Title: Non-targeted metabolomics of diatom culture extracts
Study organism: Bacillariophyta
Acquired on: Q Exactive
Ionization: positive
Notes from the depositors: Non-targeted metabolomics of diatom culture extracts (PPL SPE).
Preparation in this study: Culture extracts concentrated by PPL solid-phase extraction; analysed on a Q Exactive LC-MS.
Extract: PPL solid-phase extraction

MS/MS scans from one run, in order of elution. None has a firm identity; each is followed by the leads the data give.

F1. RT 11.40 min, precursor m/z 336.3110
>50% | 87.045 [C4H7O2+] 103.076 [C5H11O2+]
15-50% | 119.071 [C5H11O3+]
<15% | 85.102 [C6H13+] 86.061 88.076 89.060 151.097 272.258 [C16H34NO2+ (loss of C2H8O2)]
Assignment: Ion formula probably C18H42NO4+.

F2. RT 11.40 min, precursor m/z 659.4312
>50% | 101.060 [C5H9O2+]
15-50% | 91.055 [C7H7+] 93.070 [C7H9+] 105.070 [C8H9+] 117.070 [C9H9+] 119.086 [C9H11+] 129.055 [C6H9O3+] 131.086 [C10H11+] 133.101 157.101 [C12H13+] 171.117 [C13H15+] 189.164 [C14H21+] 225.127 [C16H17O+] 327.196 [C21H27O3+]
Assignment: Ion formula probably C42H59O6+.

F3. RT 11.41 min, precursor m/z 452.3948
>50% | 89.060 133.086
15-50% | 85.102 [C6H13+] 239.149 [C10H23O6+] 435.368 [C24H51O6+ (loss of NH3)]
<15% | 75.045 83.086 97.102 [C7H13+] 107.071 111.117 151.097 [C6H15O4+] 177.112 195.123 285.279
Assignment: Tentatively CCCCCCCCCCCCCCOCCOCCOCCOCCOCCO or a related isomer (C24H50O6, [M+NH4]+).
Ranked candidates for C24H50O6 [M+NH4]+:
CCCCCCCCCCCCCCOCCOCCOCCOCCOCCO: 0.54
other: 0.46

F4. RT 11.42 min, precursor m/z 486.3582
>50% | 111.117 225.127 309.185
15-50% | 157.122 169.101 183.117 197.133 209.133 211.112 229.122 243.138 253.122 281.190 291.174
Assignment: Tentative formulas, best first: C30H48NO4+ 0.76. If C30H48NO4+: fragment formulas: 281.190 C20H25O+, 253.122 C17H17O2+, 243.138 C16H19O2+, 229.122 C15H17O2+, 225.127 C16H17O+, 211.112 C15H15O+, 209.133 C16H17+, 197.133 C15H17+, 183.117 C14H15+, 169.101 C13H13+, 157.122 C9H17O2+, 111.117 C8H15+.

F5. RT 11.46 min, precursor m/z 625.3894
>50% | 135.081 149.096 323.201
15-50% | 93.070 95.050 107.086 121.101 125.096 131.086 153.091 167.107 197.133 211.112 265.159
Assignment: Tentative formulas, best first: C41H53O5+ 0.73. The first would be C41H52O5 as [M+H]+. If C41H53O5+: main product ions: 323.201 C22H27O2+, 265.159 C19H21O+, 211.112 C15H15O+, 197.133 C15H17+, 167.107 C10H15O2+, 153.091 C9H13O2+, 131.086 C10H11+, 125.096 C8H13O+, 107.086 C8H11+, 95.050 C6H7O+, 93.070 C7H9+.

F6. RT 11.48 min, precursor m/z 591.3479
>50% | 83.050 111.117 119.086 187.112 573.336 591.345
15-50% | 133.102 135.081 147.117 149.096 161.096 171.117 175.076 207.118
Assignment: Mass differences fit H2O to 573.336. Fragments with one fitting formula: 171.117 C13H15+, 147.117 C11H15+, 119.086 C9H11+, 111.117 C8H15+.

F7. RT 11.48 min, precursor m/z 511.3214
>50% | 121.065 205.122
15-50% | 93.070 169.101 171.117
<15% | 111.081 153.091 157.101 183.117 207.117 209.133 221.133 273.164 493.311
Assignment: Mass differences fit H2O to 493.311. Tentative formulas, best first: C35H43O3+ 0.89. The first would be C35H42O3 as [M+H]+. If C35H43O3+: main product ions: 493.311 C35H41O2+, 273.164 C21H21+, 221.133 C17H17+, 209.133 C16H17+, 207.117 C16H15+, 205.122 C13H17O2+, 183.117 C14H15+, 171.117 C13H15+, 169.101 C13H13+, 157.101 C12H13+, 153.091 C9H13O2+, 121.065 C8H9O+, 111.081 C7H11O+, 93.070 C7H9+.

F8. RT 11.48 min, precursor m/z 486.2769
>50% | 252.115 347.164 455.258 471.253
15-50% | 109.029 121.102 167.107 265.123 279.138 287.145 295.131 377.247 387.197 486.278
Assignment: Fragments with one fitting formula: 167.107 C10H15O2+. Tentative formulas, best first: C28H41NO4P+ 0.16.

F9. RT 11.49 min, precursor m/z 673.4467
>50% | 75.045 [C3H7O2+]
15-50% | 105.070 [C8H9+] 107.086 [C8H11+] 119.086 [C9H11+] 121.101 131.086 [C10H11+] 133.101 143.086 [C11H11+] 145.101 149.096 157.101 [C12H13+] 171.117 [C13H15+] 175.112 [C12H15O+] 247.170 [C16H23O2+]
Assignment: Ion formula probably C43H61O6+. Likely class: Prenol lipids.

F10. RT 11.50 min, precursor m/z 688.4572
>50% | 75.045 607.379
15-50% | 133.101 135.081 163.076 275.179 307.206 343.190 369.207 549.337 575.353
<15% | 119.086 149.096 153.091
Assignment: Fragments with one fitting formula: 153.091 C9H13O2+, 119.086 C9H11+.

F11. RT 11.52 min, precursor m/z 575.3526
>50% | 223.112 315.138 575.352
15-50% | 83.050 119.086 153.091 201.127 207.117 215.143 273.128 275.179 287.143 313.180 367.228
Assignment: Fragments with one fitting formula: 153.091 C9H13O2+, 119.086 C9H11+.

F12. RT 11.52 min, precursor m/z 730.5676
>50% | 89.060 [C4H9O2+] 133.086
15-50% | 85.102 [C6H13+] 177.112 [C8H17O4+]
<15% | 75.045 [C3H7O2+] 83.086 [C6H11+] 87.045 [C4H7O2+] 97.102 [C7H13+] 117.091 [C6H13O2+] 163.112 [C11H15O+] 193.123 [C12H17O2+] 226.123 [C15H16NO+] 299.295 [C19H39O2+] 454.274
Assignment: Tentatively CCCCCCCCCCCCCCCOCCOCCOCCOCCOCCOCCOCCOCCOCCOCCOCCO or a related isomer (C37H76O12, [M+NH4]+).
Ranked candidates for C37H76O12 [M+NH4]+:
CCCCCCCCCCCCCCCOCCOCCOCCOCCOCCOCCOCCOCCOCCOCCOCCO: 0.41
other: 0.59

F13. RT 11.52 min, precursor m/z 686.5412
>50% | 89.060 [C4H9O2+] 133.086
15-50% | 85.102 [C6H13+] 177.112 [C8H17O4+]
<15% | 75.045 [C3H7O2+] 83.086 [C6H11+] 87.045 [C4H7O2+] 97.102 [C7H13+] 111.117 117.091 [C6H13O2+] 221.138 299.295 [C19H39O2+] 343.321 669.516 [C35H73O11+ (loss of NH3)]
Assignment: Tentatively CCCCCCCCCCCCCCCOCCOCCOCCOCCOCCOCCOCCOCCOCCOCCO or a related isomer (C35H72O11, [M+NH4]+). Likely class: Organooxygen compounds.
Ranked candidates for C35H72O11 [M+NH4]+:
CCCCCCCCCCCCCCCOCCOCCOCCOCCOCCOCCOCCOCCOCCOCCO: 0.40
other: 0.60

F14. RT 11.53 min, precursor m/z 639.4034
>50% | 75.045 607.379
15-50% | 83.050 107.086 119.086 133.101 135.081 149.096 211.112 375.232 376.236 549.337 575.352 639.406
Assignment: Fragments with one fitting formula: 119.086 C9H11+, 107.086 C8H11+.

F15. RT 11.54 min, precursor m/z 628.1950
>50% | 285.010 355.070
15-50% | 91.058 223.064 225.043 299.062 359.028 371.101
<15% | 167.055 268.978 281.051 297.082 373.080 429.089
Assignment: Likely siloxane background ion.

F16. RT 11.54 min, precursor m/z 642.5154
>50% | 89.060 [C4H9O2+] 133.086
15-50% | 85.102 [C6H13+] 177.112 [C8H17O4+] 211.112 [C15H15O+]
<15% | 83.086 [C6H11+] 87.045 [C4H7O2+] 97.102 [C7H13+] 111.117 117.091 [C6H13O2+] 197.133 299.294 [C19H39O2+] 415.254 [C18H39O10+] 625.489 [C33H69O10+ (loss of NH3)]
Assignment: Tentatively CCCCCCCCCCCCCCCOCCOCCOCCOCCOCCOCCOCCOCCOCCO or a related isomer (C33H68O10, [M+NH4]+).
Ranked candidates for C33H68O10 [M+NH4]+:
CCCCCCCCCCCCCCCOCCOCCOCCOCCOCCOCCOCCOCCOCCO: 0.16
other: 0.84

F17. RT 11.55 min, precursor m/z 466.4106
>50% | 89.060 133.086 239.149 [C10H23O6+]
15-50% | 85.102 [C6H13+]
<15% | 75.045 83.086 87.045 87.081 97.102 107.070 151.097 [C6H15O4+] 177.112 195.123 [C8H19O5+] 449.384 [C25H53O6+ (loss of NH3)]
Assignment: Tentatively CCCCCCCCCCCCCCCOCCOCCOCCOCCOCCO or a related isomer (C25H52O6, [M+NH4]+). Likely class: Organooxygen compounds.
Ranked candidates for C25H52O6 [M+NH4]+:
CCCCCCCCCCCCCCCOCCOCCOCCOCCOCCO: 0.53
other: 0.47

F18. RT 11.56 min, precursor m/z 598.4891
>50% | 89.060 133.086
15-50% | 85.102 [C6H13+] 177.112
<15% | 83.086 [C6H11+] 87.045 [C4H7O2+] 97.102 [C7H13+] 111.117 117.091 [C6H13O2+] 221.139 299.294 [C19H39O2+] 343.321 371.228 [C16H35O9+] 581.463 [C31H65O9+ (loss of NH3)]
Assignment: Tentatively CCCCCCCCCCCCCCCOCCOCCOCCOCCOCCOCCOCCOCCO or a related isomer (C31H64O9, [M+NH4]+).
Ranked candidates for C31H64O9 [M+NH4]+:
CCCCCCCCCCCCCCCOCCOCCOCCOCCOCCOCCOCCOCCO: 0.68
other: 0.32

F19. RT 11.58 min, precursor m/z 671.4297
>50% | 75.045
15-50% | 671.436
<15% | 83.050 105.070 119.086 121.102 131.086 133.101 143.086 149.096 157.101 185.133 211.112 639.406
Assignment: Fragments with one fitting formula: 157.101 C12H13+, 143.086 C11H11+, 131.086 C10H11+, 119.086 C9H11+, 105.070 C8H9+.

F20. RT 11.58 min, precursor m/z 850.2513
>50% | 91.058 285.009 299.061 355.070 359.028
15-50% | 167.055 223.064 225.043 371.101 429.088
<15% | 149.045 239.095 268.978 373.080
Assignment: Likely siloxane background ion.

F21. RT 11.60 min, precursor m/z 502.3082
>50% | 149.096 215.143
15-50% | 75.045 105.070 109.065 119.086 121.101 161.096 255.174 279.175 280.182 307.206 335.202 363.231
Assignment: Tentative formulas, best first: C29H45NO4P+ 0.77. The first would be C29H44NO4P as [M+H]+. If C29H45NO4P+: fragment formulas: 307.206 C22H27O+, 279.175 C20H23O+, 255.174 C18H23O+, 215.143 C15H19O+, 161.096 C11H13O+, 119.086 C9H11+, 109.065 C7H9O+, 105.070 C8H9+.

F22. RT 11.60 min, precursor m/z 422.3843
>50% | 89.060
15-50% | 85.102 [C6H13+] 133.086 195.123 [C8H19O5+] 405.358 [C23H49O5+ (loss of NH3)]
<15% | 83.086 97.102 107.071 [C4H11O3+] 151.097 [C6H15O4+] 177.112 299.294
Assignment: Tentatively 2-[2-[2-(2-pentadecoxyethoxy)ethoxy]ethoxy]ethanol, CCCCCCCCCCCCCCCOCCOCCOCCOCCO or a related isomer (C23H48O5, [M+NH4]+). Likely class: Organooxygen compounds.
Ranked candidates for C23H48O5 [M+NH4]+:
2-[2-[2-(2-pentadecoxyethoxy)ethoxy]ethoxy]ethanol, CCCCCCCCCCCCCCCOCCOCCOCCOCCO: 0.52
other: 0.48

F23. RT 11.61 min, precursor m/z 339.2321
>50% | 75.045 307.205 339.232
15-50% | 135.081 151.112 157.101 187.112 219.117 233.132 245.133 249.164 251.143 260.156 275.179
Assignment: Mass differences fit CH4O to 307.205. Fragments with one fitting formula: 157.101 C12H13+, 151.112 C10H15O+.

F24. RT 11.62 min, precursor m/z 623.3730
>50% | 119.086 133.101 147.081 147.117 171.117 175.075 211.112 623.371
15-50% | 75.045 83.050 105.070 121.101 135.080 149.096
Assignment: Tentative formulas, best first: C41H51O5+ 0.57; C33H55N2O7S+ 0.18. The first would be C41H50O5 as [M+H]+. If C41H51O5+: fragments: 211.112 C15H15O+, 175.075 C11H11O2+, 171.117 C13H15+, 147.117 C11H15+, 147.081 C10H11O+, 119.086 C9H11+, 105.070 C8H9+, 83.050 C5H7O+, 75.045 C3H7O2+.

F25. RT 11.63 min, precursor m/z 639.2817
>50% | 75.045 [C3H7O2+]
15-50% | 211.112 [C15H15O+] 549.337 575.353 607.378 639.277 [precursor]
<15% | 83.050 [C5H7O+] 107.086 [C8H11+] 119.086 [C9H11+] 133.101 135.081 149.096 535.269 552.273 [C33H36N4O4+•]
Assignment: Ion formula probably C36H39N4O7+. The call may need more than this one scan.

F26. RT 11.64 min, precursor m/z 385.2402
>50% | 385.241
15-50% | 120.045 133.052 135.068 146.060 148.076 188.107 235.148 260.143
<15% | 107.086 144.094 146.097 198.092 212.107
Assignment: Fragments with one fitting formula: 146.097 C10H12N+, 107.086 C8H11+. Tentative formulas, best first: C24H34ClN2+ 0.09.

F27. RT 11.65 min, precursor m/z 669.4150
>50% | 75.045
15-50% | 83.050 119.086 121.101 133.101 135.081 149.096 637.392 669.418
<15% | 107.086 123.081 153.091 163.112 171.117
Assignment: Fragments with one fitting formula: 171.117 C13H15+, 163.112 C11H15O+, 119.086 C9H11+, 107.086 C8H11+.

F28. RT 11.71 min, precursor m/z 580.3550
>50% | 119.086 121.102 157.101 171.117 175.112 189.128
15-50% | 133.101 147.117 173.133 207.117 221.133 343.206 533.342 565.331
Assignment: Fragments with one fitting formula: 173.133 C13H17+, 171.117 C13H15+, 157.101 C12H13+, 147.117 C11H15+, 119.086 C9H11+. Tentative formulas, best first: C35H51NO4P+ 0.16.

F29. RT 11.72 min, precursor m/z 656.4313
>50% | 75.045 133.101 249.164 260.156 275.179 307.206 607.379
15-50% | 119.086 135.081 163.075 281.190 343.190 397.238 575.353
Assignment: Fragments with one fitting formula: 119.086 C9H11+.
